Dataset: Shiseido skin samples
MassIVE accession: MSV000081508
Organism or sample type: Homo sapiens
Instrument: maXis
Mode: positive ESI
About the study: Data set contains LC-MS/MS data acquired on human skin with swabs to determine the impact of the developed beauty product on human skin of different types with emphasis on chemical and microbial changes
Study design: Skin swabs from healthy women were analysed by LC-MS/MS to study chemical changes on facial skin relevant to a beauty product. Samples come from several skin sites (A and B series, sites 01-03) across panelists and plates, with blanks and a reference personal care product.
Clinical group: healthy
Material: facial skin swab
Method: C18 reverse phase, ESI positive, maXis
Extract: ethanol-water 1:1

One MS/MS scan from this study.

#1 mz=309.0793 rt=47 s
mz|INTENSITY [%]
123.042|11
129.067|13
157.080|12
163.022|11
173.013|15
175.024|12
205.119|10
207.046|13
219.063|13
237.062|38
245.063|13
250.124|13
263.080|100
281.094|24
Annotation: Losses from the precursor: CH2O2 + H2O to 245.063, C6H10O4 to 163.022.
